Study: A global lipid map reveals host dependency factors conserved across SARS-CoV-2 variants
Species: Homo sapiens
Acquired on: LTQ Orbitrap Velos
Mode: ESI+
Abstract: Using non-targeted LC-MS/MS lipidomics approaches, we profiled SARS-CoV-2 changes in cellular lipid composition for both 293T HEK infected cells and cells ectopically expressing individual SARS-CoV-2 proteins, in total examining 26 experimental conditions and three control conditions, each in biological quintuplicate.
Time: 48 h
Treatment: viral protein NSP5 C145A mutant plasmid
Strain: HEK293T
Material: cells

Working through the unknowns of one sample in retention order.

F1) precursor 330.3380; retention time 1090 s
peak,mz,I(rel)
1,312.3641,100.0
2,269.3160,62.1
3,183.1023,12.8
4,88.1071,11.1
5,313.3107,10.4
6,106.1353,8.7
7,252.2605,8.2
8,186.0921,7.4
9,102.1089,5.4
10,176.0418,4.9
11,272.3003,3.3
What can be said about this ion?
Composition C20H44NO2+; not identified further. Much of the strong signal is not assigned to this ion.

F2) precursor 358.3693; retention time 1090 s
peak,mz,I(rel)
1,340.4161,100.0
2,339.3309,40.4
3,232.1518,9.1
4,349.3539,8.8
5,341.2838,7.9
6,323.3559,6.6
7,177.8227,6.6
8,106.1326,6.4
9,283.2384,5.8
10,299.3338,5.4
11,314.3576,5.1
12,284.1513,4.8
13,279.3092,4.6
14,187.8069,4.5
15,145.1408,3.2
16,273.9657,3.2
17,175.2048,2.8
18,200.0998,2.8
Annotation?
Composition C22H48NO2+; not identified further.

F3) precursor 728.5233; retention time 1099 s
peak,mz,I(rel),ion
1,146.9826,100.0,C2H5NaO4P+
2,545.4571,52.5,C33H62NaO4+
3,523.4750,47.4,C33H63O4+
4,669.4504,24.8,C35H67NaO8P+ (C3H9N lost)
5,728.5234,10.1,C38H76NNaO8P+ precursor
6,441.2400,2.8,
7,413.2086,2.8,
8,211.2069,2.6,
9,239.2384,2.0,
Which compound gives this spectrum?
C38H76NNaO8P+; most likely C38H76NO8P as [M+Na]+. No structure assigned. Class: Glycerophospholipids. Estimated probability 0.90.

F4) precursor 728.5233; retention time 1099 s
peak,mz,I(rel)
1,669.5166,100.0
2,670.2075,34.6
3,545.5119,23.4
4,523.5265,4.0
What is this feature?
Composition C38H76NNaO8P+; not identified further. This scan alone may not settle the call.

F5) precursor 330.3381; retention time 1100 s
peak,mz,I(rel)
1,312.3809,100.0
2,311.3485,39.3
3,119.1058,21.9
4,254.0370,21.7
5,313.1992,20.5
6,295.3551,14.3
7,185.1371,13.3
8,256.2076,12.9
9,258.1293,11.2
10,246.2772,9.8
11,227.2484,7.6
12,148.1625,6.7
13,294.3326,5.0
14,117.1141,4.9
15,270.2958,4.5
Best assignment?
Best ion formula, uncertain: C20H44NO2+. Much of the strong signal is not assigned to this ion.

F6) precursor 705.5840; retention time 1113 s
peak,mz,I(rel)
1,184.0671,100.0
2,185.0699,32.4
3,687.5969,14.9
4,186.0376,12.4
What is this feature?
Best ion formula, uncertain: C47H77O4+. This scan alone may not settle the call. Much of the strong signal is not assigned to this ion.

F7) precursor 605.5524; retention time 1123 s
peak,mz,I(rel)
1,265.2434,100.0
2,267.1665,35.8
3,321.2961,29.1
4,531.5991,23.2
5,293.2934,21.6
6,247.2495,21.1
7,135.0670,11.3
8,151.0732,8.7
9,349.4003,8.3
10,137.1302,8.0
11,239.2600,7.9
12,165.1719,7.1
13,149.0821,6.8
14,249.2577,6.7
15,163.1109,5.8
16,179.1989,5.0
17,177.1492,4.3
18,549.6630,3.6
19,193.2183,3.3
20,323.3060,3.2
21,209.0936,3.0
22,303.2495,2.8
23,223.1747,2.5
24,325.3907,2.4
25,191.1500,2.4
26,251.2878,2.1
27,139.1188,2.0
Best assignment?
Best ion formula, uncertain: C39H73O4+. Much of the strong signal is not assigned to this ion.

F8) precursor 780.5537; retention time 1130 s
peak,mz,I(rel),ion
1,146.9827,100.0,C2H5NaO4P+
2,597.4890,62.5,
3,575.5068,43.3,C37H67O4+
4,721.4819,17.6,C39H71NaO8P+ (C3H9N lost)
5,780.5558,6.0,C42H80NNaO8P+ precursor
6,439.2243,3.7,
7,467.2561,2.9,
8,265.2543,2.5,
9,237.2229,2.4,
What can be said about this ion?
C42H80NNaO8P+; most likely C42H80NO8P as [M+Na]+. No structure assigned. Class: Glycerophospholipids. Estimated probability 0.83.
